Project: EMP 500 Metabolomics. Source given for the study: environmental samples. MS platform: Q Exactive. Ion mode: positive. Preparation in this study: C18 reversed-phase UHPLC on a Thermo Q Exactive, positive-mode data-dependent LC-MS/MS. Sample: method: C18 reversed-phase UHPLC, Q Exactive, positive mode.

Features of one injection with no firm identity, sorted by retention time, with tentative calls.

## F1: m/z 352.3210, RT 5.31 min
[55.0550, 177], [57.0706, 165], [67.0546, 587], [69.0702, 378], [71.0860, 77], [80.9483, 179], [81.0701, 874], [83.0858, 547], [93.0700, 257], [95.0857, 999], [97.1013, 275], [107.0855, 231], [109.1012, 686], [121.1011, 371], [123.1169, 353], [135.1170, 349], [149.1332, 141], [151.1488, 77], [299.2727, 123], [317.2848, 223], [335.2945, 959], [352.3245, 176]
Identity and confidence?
Tentatively the lipid FA 22:3 (C22H38O2, [M+NH4]+). Confidence 0.53.
Assigned peaks: 55.0550 C4H7+ | 57.0706 C4H9+ | 67.0546 C5H7+ | 69.0702 C5H9+ | 71.0860 C5H11+ | 81.0701 C6H9+ | 83.0858 C6H11+ | 93.0700 C7H9+ | 95.0857 C7H11+ | 97.1013 C7H13+ | 107.0855 C8H11+ | 109.1012 C8H13+ | 121.1011 C9H13+ | 123.1169 C9H15+ | 135.1170 C10H15+ | 149.1332 C11H17+ | 151.1488 C11H19+ | 299.2727 C22H35+ | 317.2848 C22H37O+ | 335.2945 C22H39O2+ | 352.3245 C22H42NO2+ precursor

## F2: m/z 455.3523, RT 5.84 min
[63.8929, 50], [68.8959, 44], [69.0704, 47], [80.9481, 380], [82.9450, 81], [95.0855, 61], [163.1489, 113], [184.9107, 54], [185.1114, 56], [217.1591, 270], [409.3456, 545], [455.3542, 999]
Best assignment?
Likely formula C30H46O3 ([M+H]+, ion C30H47O3+). Confidence 0.74.
Assigned peaks: 69.0704 C5H9+ | 95.0855 C7H11+ | 163.1489 C12H19+ | 217.1591 C15H21O+ | 409.3456 C29H45O+ | 455.3542 C30H47O3+ precursor
Possible structures for C30H46O3 [M+H]+ (probability): Moronic acid, CC1(C)C=C2C3CCC4C5(C)CCC(=O)C(C)(C)C5CCC4(C)C3(C)CCC2(C(=O)O)CC1 0.32 | other 0.68

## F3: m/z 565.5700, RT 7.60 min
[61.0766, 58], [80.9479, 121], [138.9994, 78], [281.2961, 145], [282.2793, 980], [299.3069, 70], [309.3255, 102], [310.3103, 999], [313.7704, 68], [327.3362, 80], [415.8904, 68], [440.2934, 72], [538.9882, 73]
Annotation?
Likely N-[2-(hexadecanoylamino)ethyl]octadecanamide, CCCCCCCCCCCCCCCCCC(=O)NCCNC(=O)CCCCCCCCCCCCCCC or a close isomer (C36H72N2O2, [M+H]+). Confidence 0.72.
Assigned peaks: 61.0766 C2H9N2+ | 281.2961 C18H37N2+ | 282.2793 C18H36NO+ | 299.3069 C18H39N2O+ | 309.3255 C20H41N2+ | 310.3103 C20H40NO+ | 327.3362 C20H43N2O+
Possible structures for C36H72N2O2 [M+H]+ (probability): N-[2-(hexadecanoylamino)ethyl]octadecanamide, CCCCCCCCCCCCCCCCCC(=O)NCCNC(=O)CCCCCCCCCCCCCCC 0.72 | other 0.28

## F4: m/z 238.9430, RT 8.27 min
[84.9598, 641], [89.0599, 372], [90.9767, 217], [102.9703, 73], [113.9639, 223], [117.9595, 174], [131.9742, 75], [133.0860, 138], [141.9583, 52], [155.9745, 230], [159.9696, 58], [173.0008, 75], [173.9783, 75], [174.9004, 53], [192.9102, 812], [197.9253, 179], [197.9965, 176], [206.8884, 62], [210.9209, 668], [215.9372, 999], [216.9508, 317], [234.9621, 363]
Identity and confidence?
Reads as inorganic or metal-containing ion. Confidence 0.80.

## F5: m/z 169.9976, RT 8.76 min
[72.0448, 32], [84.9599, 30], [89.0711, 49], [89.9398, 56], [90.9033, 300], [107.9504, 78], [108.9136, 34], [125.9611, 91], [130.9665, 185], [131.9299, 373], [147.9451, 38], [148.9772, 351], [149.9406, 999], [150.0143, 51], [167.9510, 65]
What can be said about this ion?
Reads as inorganic or metal-containing ion. Confidence 0.80.
